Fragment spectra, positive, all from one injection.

Spectrum(title="S1", selected_ion_mz=490.3371, charge_state="1+", masses=[490.3376, 410.2535, 293.2115, 229.1547, 123.0441, 120.0808, 109.1012, 95.0856, 93.0699, 86.0964, 85.0284, 81.0699, 79.0543, 72.0808, 70.0652, 69.0700, 67.0544, 60.0811], heights=[96, 20, 6, 6, 11, 11, 9, 13, 8, 24, 100, 16, 7, 6, 27, 7, 13, 20], assignment=["C25H48NO8+ (precursor)", "C22H36NO6+", "", "", "C7H7O2+", "C8H10N+", "C8H13+", "C7H11+", "C7H9+", "C5H12N+", "C4H5O2+", "C6H9+", "C6H7+", "C4H10N+", "C4H8N+", "C5H9+", "C5H7+", "C3H10N+"])
Result: Tentatively the lipid CAR 18:1;O4 (C25H47NO8, [M+H]+). Retention time: 2.6 min.

Spectrum(title="S2", selected_ion_mz=535.3048, charge_state="1+", masses=[535.3046, 410.2896, 249.1847, 144.1018, 133.1011, 126.0219, 121.1011, 119.0855, 107.0855, 95.0855, 93.0699, 91.0542, 85.0284, 83.0855, 81.0699, 79.0542, 67.0543, 60.0810], heights=[100, 22, 8, 13, 8, 44, 17, 7, 9, 9, 13, 10, 82, 7, 12, 10, 12, 22], assignment=["C25H47N2O8S+ (precursor)", "C23H40NO5+", "C16H25O2+", "C7H14NO2+", "C10H13+", "C2H8NO3S+", "C9H13+", "C9H11+", "C8H11+", "C7H11+", "C7H9+", "C7H7+", "C4H5O2+", "C6H11+", "C6H9+", "C6H7+", "C5H7+", "C3H10N+"])
Result: C25H47N2O8S+; most likely C25H46N2O8S as [M+H]+. No structure assigned. Retention time: 2.7 min.
Structure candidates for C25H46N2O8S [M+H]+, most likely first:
- C[N+](C)(C)CC(CC(=O)[O-])OC(=O)CCCCCCCC=CCCCCCC(=O)NCCS(=O)(=O)O (in silico): 0.18
- other: 0.82

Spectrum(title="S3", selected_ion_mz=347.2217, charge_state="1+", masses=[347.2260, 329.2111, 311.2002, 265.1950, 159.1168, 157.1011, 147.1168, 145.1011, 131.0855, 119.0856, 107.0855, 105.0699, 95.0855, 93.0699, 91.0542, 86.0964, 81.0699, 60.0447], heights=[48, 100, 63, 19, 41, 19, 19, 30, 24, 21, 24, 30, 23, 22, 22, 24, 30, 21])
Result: Precursor loses H2O to 329.2111, 2 H2O to 311.2002. Small ions: 159.1168 C12H15+, 157.1011 C12H13+, 147.1168 C11H15+, 145.1011 C11H13+, 131.0855 C10H11+, 119.0856 C9H11+, 107.0855 C8H11+, 105.0699 C8H9+, 95.0855 C7H11+, 93.0699 C7H9+, 91.0542 C7H7+, 86.0964 C5H12N+, 81.0699 C6H9+, 60.0447 C2H6NO+. Retention time: 2.6 min.

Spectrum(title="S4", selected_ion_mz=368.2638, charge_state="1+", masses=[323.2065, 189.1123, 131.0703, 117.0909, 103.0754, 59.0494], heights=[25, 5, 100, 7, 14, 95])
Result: Formula candidates: C17H38NO7+ (92% of fragment height). If C17H38NO7+: fragments: 323.2065 C15H31O7+, 189.1123 C9H17O4+, 131.0703 C6H11O3+, 117.0909 C6H13O2+, 103.0754 C5H11O2+, 59.0494 C3H7O+. Precursor loses C2H7N to 323.2065. Retention time: 2.7 min.

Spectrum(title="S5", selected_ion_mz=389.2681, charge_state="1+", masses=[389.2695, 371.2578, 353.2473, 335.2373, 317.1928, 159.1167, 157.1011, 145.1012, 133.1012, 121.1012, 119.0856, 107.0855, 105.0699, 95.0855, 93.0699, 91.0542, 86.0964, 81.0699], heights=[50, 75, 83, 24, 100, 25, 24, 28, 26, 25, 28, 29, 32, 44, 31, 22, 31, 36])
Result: Precursor loses H2O to 371.2578, 2 H2O to 353.2473, 3 H2O to 335.2373. Small ions: 159.1167 C12H15+, 157.1011 C12H13+, 145.1012 C11H13+, 133.1012 C10H13+, 121.1012 C9H13+, 119.0856 C9H11+, 107.0855 C8H11+, 105.0699 C8H9+, 95.0855 C7H11+, 93.0699 C7H9+, 91.0542 C7H7+, 86.0964 C5H12N+, 81.0699 C6H9+. Retention time: 2.7 min.

Spectrum(title="S6", selected_ion_mz=620.3320, charge_state="1+", masses=[620.3317, 472.2802, 455.2539, 454.2696, 277.1909, 250.1436, 206.1175, 205.1335, 179.0702, 149.0597, 137.0597, 112.1120, 107.0491, 100.0757, 86.0964, 84.0807, 72.0808, 70.0652], heights=[11, 13, 4, 44, 40, 7, 100, 7, 5, 8, 26, 5, 77, 6, 4, 8, 14, 8], assignment=["C35H46N3O7+ (precursor)", "C26H38N3O5+", "C26H35N2O5+", "C26H36N3O4+", "C16H25N2O2+", "C14H20NO3+", "C12H16NO2+", "C12H17N2O+", "C10H11O3+", "C9H9O2+", "C8H9O2+", "C7H14N+", "C7H7O+", "C5H10NO+", "C5H12N+", "C5H10N+", "C4H10N+", "C4H8N+"])
Result: C35H46N3O7+; most likely C35H45N3O7 as [M+H]+. No structure assigned. Retention time: 2.7 min.
Structure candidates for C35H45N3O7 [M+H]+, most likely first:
- COc1cc(CCC(=O)NCCCCN(CCCNC(=O)CCc2ccc(O)cc2)C(=O)CCc2ccc(O)cc2)ccc1O (in silico): 0.11
- COc1cc(CCC(=O)N(CCCCNC(=O)CCc2ccc(O)cc2)CCCNC(=O)CCc2ccc(O)cc2)ccc1O (in silico): 0.03
- other: 0.86

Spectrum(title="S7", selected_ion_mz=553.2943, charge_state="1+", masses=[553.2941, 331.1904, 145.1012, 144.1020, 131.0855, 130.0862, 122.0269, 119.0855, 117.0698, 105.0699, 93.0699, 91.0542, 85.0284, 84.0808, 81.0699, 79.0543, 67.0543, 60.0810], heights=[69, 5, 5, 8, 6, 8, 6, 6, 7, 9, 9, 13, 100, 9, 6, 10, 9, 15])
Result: Formula candidates: C28H45N2O7S+ (100% of fragment height). If C28H45N2O7S+: assigned ions: 331.1904 C20H27O4+, 145.1012 C11H13+, 144.1020 C7H14NO2+, 131.0855 C10H11+, 130.0862 C6H12NO2+, 122.0269 C3H8NO2S+, 119.0855 C9H11+, 117.0698 C9H9+, 105.0699 C8H9+, 93.0699 C7H9+, 91.0542 C7H7+, 85.0284 C4H5O2+, 84.0808 C5H10N+, 81.0699 C6H9+, 79.0543 C6H7+, 67.0543 C5H7+, 60.0810 C3H10N+. Retention time: 2.8 min.

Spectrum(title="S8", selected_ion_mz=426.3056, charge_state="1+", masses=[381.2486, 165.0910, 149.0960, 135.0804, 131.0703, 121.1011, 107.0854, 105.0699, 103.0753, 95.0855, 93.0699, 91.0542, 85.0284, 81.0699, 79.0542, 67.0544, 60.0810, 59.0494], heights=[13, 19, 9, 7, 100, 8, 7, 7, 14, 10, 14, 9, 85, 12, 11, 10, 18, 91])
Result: Formula candidates: C20H44NO8+ (100% of fragment height). If C20H44NO8+: fragment formulas: 381.2486 C18H37O8+, 165.0910 C10H13O2+, 149.0960 C10H13O+, 135.0804 C9H11O+, 131.0703 C6H11O3+, 121.1011 C9H13+, 107.0854 C8H11+, 105.0699 C8H9+, 103.0753 C5H11O2+, 95.0855 C7H11+, 93.0699 C7H9+, 91.0542 C7H7+, 85.0284 C4H5O2+, 81.0699 C6H9+, 79.0542 C6H7+, 67.0544 C5H7+, 59.0494 C3H7O+. Precursor loses C2H7N to 381.2486. Retention time: 2.7 min.

Spectrum(title="S9", selected_ion_mz=533.2890, charge_state="1+", masses=[533.2886, 408.2743, 145.1012, 144.1019, 126.0220, 119.0856, 107.0856, 105.0699, 95.0856, 93.0699, 91.0542, 86.0964, 85.0284, 81.0699, 79.0543, 70.0652, 67.0544, 60.0811], heights=[100, 16, 8, 12, 43, 10, 8, 9, 12, 12, 15, 9, 79, 18, 12, 10, 14, 21], assignment=["C25H45N2O8S+ (precursor)", "C23H38NO5+", "C11H13+", "C7H14NO2+", "C2H8NO3S+", "C9H11+", "C8H11+", "C8H9+", "C7H11+", "C7H9+", "C7H7+", "C5H12N+", "C4H5O2+", "C6H9+", "C6H7+", "C4H8N+", "C5H7+", "C3H10N+"])
Result: Best ion formula, uncertain: C25H45N2O8S+. Retention time: 2.7 min.
Structure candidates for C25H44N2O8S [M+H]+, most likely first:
- C[N+](C)(C)CC(CC(=O)[O-])OC(=O)CCCCC=CCC=CCCCCCC(=O)NCCS(=O)(=O)O (in silico): 0.15
- other: 0.85

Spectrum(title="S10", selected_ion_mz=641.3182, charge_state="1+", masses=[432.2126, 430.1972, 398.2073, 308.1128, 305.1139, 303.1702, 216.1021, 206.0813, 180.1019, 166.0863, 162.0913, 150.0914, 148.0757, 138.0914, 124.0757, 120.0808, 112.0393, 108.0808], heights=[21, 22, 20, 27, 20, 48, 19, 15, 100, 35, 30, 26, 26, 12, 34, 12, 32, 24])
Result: Formula candidates: C33H45N4O9+ (100% of fragment height). Small ions: 150.0914 C9H12NO+, 138.0914 C8H12NO+, 124.0757 C7H10NO+, 120.0808 C8H10N+, 112.0393 C5H6NO2+, 108.0808 C7H10N+. Retention time: 2.7 min.

Spectrum(title="S11", selected_ion_mz=593.3329, charge_state="1+", masses=[593.3318, 469.2560, 468.2482, 345.1710, 344.1720, 343.1646, 285.1594, 283.1438, 271.1438, 270.1360, 269.1281, 225.1383, 212.1304, 211.1227, 180.1017, 164.0704, 136.0756], heights=[38, 7, 10, 7, 100, 54, 45, 7, 12, 10, 6, 15, 12, 19, 6, 17, 17], assignment=["C33H45N4O6+ (precursor)", "", "C26H34N3O5+", "", "C19H24N2O4+•", "C19H23N2O4+", "C17H21N2O2+", "C17H19N2O2+", "C16H19N2O2+", "", "C16H17N2O2+", "C15H17N2+", "C14H16N2+•", "C14H15N2+", "C10H14NO2+", "C9H10NO2+", "C8H10NO+"])
Result: C33H45N4O6+; most likely C33H44N4O6 as [M+H]+. No structure assigned. Retention time: 2.6 min.
Structure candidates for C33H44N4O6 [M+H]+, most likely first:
- CCC1=C(C)C(CC2=NC(=Cc3[nH]c(CC4NC(=O)C(C)C4CC)c(C)c3CCC(=O)O)C(CCC(=O)O)=C2C)NC1=O (in silico): 0.17
- other: 0.83

Spectrum(title="S12", selected_ion_mz=332.1886, charge_state="1+", masses=[332.1855, 315.1629, 255.1591, 237.1485, 219.1378, 201.1242, 191.1431, 173.1290, 149.1325, 107.0855, 95.0855, 93.0699, 86.0964, 81.0699, 79.0542, 74.0601, 72.0808, 67.0543], heights=[23, 43, 43, 48, 51, 62, 19, 100, 19, 18, 35, 29, 58, 45, 20, 23, 50, 21], assignment=["C16H30NO4S+ (precursor)", "C16H27O4S+", "C14H23O4+", "C14H21O3+", "C14H19O2+", "", "C13H19O+", "", "C11H17+", "C8H11+", "C7H11+", "C7H9+", "", "C6H9+", "C6H7+", "", "", "C5H7+"])
Result: Best ion formula, uncertain: C16H30NO4S+. A better scan would help confirm this. Retention time: 2.6 min.

Spectrum(title="S13", selected_ion_mz=205.1310, charge_state="1+", masses=[205.1320, 188.0707, 187.1484, 178.1202, 159.1167, 147.0440, 146.0600, 145.1012, 145.0649, 131.0856, 117.0697, 113.9636, 107.0855, 105.0699, 93.0699, 91.0543, 81.0699, 72.0809], heights=[100, 34, 12, 56, 13, 13, 31, 18, 10, 11, 11, 11, 10, 10, 11, 12, 11, 12], assignment=["C10H18N2NaO+ (precursor)", "", "", "C9H17NNaO+", "", "", "", "", "", "C10H11+", "C9H9+", "", "C8H11+", "C8H9+", "C7H9+", "C7H7+", "C6H9+", "C4H10N+"])
Result: Best ion formula, uncertain: C10H18N2NaO+. A better scan would help confirm this. Retention time: 2.7 min.

Spectrum(title="S14", selected_ion_mz=347.2426, charge_state="1+", masses=[311.2248, 293.2112, 275.2006, 145.1012, 133.1012, 121.1012, 119.0855, 109.1012, 107.0855, 105.0699, 95.0855, 93.0699, 91.0542, 81.0699, 79.0543, 69.0700, 67.0544, 55.0546], heights=[14, 100, 58, 12, 15, 20, 15, 20, 19, 16, 33, 29, 16, 47, 22, 15, 37, 13], assignment=["", "C18H29O3+", "C18H27O2+", "C11H13+", "C10H13+", "C9H13+", "C9H11+", "C8H13+", "C8H11+", "C8H9+", "C7H11+", "C7H9+", "C7H7+", "C6H9+", "C6H7+", "C5H9+", "C5H7+", "C4H7+"])
Result: C18H35O6+; most likely C18H34O6 as [M+H]+. No structure assigned. Retention time: 2.7 min.
Structure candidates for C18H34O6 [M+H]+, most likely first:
- Phloionic acid, O=C(O)CCCCCCCC(O)C(O)CCCCCCCC(=O)O: 0.30
- other: 0.70

Spectrum(title="S15", selected_ion_mz=607.3118, charge_state="1+", masses=[482.2282, 464.2177, 359.1598, 358.1518, 346.1908, 343.1647, 331.1650, 317.1492, 303.1700, 301.1544, 299.1389, 271.1438, 180.1018, 164.0704, 138.0913, 136.0757, 124.0756, 120.0807], heights=[16, 5, 32, 8, 6, 5, 9, 6, 36, 10, 6, 9, 100, 10, 8, 6, 21, 9], assignment=["C26H32N3O6+", "C26H30N3O5+", "C19H23N2O5+", "", "C22H24N3O+", "C19H23N2O4+", "C18H23N2O4+", "C17H21N2O4+", "C17H23N2O3+", "C17H21N2O3+", "C17H19N2O3+", "C16H19N2O2+", "C10H14NO2+", "C9H10NO2+", "C8H12NO+", "C8H10NO+", "C7H10NO+", "C8H10N+"])
Result: C33H43N4O7+; most likely C33H42N4O7 as [M+H]+. No structure assigned. Retention time: 2.7 min.

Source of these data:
Organism: Mus musculus
Acquired on: Q Exactive
Preparation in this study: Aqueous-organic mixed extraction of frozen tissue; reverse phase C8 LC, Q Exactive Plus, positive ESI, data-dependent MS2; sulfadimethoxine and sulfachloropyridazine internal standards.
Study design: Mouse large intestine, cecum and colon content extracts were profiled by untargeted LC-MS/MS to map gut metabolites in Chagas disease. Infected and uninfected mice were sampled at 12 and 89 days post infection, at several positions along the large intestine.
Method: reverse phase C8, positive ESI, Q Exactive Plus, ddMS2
Material: colon contents
Treatment: uninfected control
Time: 89 days post infection
Dataset: Mice GIMap Large-Intestine Positive
